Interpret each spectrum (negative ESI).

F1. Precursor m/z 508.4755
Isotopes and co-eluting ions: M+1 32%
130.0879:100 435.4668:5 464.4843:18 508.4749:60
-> Ranked ion formulas (unconfirmed): C32H62NO3- (48% of fragment height). If right, neutral C32H63NO3, [M-H]-. If C32H62NO3-: fragments: 464.4843 C31H62NO-, 130.0879 C6H12NO2-. Precursor loses CO2 to 464.4843. Elutes at 292 s. CE 20.

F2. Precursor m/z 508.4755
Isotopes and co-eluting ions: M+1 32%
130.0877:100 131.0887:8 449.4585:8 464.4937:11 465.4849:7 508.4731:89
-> Ranked ion formulas (unconfirmed): C32H62NO3- (46% of fragment height). If right, neutral C32H63NO3, [M-H]-. Low-mass fragments fit 130.0877 C6H12NO2-. Elutes at 292 s. CE 20.

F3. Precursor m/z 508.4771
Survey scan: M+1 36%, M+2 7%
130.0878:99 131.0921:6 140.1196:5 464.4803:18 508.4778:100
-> Ranked ion formulas (unconfirmed): C32H62NO3- (66% of fragment height). If right, neutral C32H63NO3, [M-H]-. If C32H62NO3-: fragment formulas: 464.4803 C31H62NO-, 130.0878 C6H12NO2-. Elutes at 292 s. CE 20.

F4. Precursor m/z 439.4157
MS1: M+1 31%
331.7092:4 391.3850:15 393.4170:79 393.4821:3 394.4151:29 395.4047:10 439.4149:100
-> Composition C28H55O3-; not identified further. This scan alone may not settle the call. Elutes at 294 s. CE 20.

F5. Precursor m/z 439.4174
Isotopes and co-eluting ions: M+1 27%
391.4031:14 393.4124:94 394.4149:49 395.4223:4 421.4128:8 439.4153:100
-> Composition C28H55O3-; not identified further. Class: Fatty Acyls. This scan alone may not settle the call. Elutes at 295 s. CE 20.
Peaks: m/z 393.4124 C27H53O- (loss of CH2O2); m/z 439.4153 precursor

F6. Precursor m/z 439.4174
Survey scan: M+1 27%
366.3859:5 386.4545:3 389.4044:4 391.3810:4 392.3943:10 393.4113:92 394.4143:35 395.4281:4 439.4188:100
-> Composition C28H55O3-; not identified further. Class: Fatty Acyls. This scan alone may not settle the call. Elutes at 295 s. CE 20.
Peaks: m/z 393.4113 C27H53O- (loss of CH2O2); m/z 395.4281 C27H55O- (loss of CO2); m/z 439.4188 precursor

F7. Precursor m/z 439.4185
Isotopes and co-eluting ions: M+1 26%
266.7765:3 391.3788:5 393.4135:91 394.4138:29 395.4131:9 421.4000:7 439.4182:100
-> Composition C28H55O3-; not identified further. This scan alone may not settle the call. Elutes at 295 s. CE 20.

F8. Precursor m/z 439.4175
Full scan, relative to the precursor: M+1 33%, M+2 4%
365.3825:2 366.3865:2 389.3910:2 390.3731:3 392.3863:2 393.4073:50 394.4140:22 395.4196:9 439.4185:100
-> Composition C28H55O3-; not identified further. Class: Fatty Acyls. This scan alone may not settle the call. Elutes at 296 s. CE 20.
Peaks: m/z 393.4073 C27H53O- (loss of CH2O2); m/z 439.4185 precursor

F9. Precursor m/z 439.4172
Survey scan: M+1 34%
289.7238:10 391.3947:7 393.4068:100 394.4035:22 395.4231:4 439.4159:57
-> Composition C28H55O3-; not identified further. This scan alone may not settle the call. Elutes at 296 s. CE 20.

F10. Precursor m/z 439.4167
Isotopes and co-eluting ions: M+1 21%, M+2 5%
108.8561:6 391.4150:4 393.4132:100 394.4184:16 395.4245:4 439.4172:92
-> Composition C28H55O3-; not identified further. This scan alone may not settle the call. Elutes at 297 s. CE 20.

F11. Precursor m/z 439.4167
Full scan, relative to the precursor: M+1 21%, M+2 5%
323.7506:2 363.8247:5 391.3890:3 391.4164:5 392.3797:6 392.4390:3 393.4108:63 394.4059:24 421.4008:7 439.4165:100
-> Composition C28H55O3-; not identified further. This scan alone may not settle the call. Elutes at 297 s. CE 20.
Peaks: m/z 393.4108 C27H53O- (loss of CH2O2); m/z 439.4165 precursor

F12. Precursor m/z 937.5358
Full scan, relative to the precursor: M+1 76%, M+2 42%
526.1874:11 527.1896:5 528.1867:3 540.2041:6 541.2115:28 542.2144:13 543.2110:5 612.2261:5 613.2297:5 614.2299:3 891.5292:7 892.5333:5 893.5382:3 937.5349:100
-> Precursor loses CO2 to 893.5382, CH2O2 to 891.5292. Elutes at 315 s. CE 20.

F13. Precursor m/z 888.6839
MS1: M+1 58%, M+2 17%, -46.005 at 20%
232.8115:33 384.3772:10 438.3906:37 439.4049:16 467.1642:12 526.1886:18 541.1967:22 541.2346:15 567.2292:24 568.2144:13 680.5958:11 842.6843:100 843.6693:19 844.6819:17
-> Tentative composition C49H94NO12-. Elutes at 317 s. CE 20.

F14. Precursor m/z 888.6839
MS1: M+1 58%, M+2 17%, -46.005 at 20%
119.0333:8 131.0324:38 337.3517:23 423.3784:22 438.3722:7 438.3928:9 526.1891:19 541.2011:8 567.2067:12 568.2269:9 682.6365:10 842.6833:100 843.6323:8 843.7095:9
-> Tentative composition C49H94NO12-. Much of the strong signal is not assigned to this ion. Elutes at 317 s. CE 20.

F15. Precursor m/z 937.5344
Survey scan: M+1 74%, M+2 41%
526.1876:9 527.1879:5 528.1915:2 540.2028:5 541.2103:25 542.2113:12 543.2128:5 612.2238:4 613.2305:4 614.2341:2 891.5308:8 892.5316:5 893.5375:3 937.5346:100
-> Precursor loses CO2 to 893.5375, CH2O2 to 891.5308. Elutes at 318 s. CE 20.

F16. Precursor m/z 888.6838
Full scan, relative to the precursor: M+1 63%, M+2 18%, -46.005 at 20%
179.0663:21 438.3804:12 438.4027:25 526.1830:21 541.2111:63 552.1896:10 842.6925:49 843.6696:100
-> Composition C49H94NO12-; not identified further. This scan alone may not settle the call. Much of the strong signal is not assigned to this ion. Elutes at 319 s. CE 20.

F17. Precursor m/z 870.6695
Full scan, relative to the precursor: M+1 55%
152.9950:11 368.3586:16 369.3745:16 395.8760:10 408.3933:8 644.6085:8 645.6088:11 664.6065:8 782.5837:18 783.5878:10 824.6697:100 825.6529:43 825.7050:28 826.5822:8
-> Tentative composition C49H92NO11-. Elutes at 326 s. CE 20.

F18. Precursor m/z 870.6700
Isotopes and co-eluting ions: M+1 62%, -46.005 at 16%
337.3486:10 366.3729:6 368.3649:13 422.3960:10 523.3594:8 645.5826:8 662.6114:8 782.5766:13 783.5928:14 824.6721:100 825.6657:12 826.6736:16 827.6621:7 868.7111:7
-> Tentative composition C49H92NO11-. Elutes at 327 s. CE 20.

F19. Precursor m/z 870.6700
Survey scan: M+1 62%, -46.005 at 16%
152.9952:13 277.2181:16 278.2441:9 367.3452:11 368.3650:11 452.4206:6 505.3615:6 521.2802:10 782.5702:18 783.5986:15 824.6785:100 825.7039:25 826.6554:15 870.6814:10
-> Composition C49H92NO11-; not identified further. This scan alone may not settle the call. Elutes at 327 s. CE 20.

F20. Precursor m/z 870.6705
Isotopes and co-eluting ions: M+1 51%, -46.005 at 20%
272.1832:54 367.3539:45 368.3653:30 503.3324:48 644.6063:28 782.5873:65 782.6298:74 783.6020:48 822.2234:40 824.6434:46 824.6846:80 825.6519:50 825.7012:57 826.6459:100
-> Tentative composition C49H92NO11-. Elutes at 328 s. CE 20.

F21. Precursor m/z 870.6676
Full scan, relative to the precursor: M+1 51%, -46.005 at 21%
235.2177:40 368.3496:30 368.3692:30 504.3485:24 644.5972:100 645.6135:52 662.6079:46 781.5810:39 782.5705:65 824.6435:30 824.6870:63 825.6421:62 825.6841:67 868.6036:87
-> Composition C49H92NO11-; not identified further. This scan alone may not settle the call. Elutes at 328 s. CE 20.

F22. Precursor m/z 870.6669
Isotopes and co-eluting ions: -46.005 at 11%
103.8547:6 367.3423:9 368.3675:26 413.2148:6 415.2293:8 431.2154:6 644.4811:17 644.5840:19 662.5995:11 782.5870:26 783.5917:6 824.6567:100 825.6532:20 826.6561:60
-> Tentative composition C49H92NO11-. Elutes at 329 s. CE 20.
Peaks: m/z 415.2293 C28H31O3-; m/z 644.5840 C38H78NO6-; m/z 662.5995 C46H78O2-•; m/z 782.5870 C45H82O10-•; m/z 824.6567 C48H90NO9- (loss of CH2O2); m/z 826.6561 C48H90O10-•

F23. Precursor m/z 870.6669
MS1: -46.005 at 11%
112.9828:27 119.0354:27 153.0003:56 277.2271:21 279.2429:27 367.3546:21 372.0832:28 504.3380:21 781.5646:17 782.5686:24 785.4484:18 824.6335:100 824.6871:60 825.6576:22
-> Tentative composition C49H92NO11-. This scan alone may not settle the call. Elutes at 329 s. CE 20.

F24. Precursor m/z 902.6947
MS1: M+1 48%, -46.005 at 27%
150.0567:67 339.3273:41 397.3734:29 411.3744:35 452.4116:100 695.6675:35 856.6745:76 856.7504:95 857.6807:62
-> Tentative composition C50H96NO12-. Elutes at 331 s. CE 20.
Peaks: m/z 150.0567 C8H8NO2-; m/z 339.3273 C22H43O2-; m/z 397.3734 C28H47N-•; m/z 452.4116 C28H54NO3-; m/z 695.6675 C48H87O2-

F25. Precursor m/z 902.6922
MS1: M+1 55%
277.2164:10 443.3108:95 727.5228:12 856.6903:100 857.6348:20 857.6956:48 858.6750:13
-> Likely the lipid HexCer 43:1;O4 (C49H95NO10, [M+HCOO]-). This scan alone may not settle the call. Elutes at 332 s. CE 20.
Peaks: m/z 277.2164 C18H29O2-; m/z 727.5228 C40H73NO10-•; m/z 856.6903 C49H94NO10- (loss of CH2O2); m/z 857.6348 C48H89O12- (loss of C2H7N)

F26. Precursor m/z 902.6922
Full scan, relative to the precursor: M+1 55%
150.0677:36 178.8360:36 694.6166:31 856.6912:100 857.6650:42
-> [M+HCOO]- of HexCer 43:1;O4, C49H95NO10. This scan alone may not settle the call. Elutes at 332 s. CE 20.
Peaks: m/z 150.0677 C9H10O2-•; m/z 856.6912 C49H94NO10- (loss of CH2O2); m/z 857.6650 C48H91NO11-•

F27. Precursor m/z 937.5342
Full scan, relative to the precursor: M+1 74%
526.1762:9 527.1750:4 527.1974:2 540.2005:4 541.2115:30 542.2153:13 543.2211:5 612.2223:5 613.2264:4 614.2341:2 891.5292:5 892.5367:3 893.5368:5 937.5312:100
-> Precursor loses CO2 to 893.5368, CH2O2 to 891.5292. Elutes at 333 s. CE 20.

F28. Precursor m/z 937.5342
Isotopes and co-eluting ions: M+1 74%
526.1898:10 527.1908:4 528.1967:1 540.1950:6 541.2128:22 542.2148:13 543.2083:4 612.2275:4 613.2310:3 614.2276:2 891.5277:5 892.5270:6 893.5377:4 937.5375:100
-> Precursor loses CO2 to 893.5377, CH2O2 to 891.5277. Elutes at 333 s. CE 20.

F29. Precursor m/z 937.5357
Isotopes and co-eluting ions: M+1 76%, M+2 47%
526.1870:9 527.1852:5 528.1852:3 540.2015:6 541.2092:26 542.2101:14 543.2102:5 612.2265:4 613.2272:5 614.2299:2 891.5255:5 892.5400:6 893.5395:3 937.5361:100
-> Precursor loses CO2 to 893.5395, CH2O2 to 891.5255. Elutes at 335 s. CE 20.

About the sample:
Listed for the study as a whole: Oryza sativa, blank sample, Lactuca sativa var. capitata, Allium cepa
Instrument: Waters Xevo G2 Q-Tof
Sample metadata: cultivar: Lennon; organism: Cucumis melo var. cantalupo; growth med: soil (promix and vermiculite); tissue: leaf, stem
Data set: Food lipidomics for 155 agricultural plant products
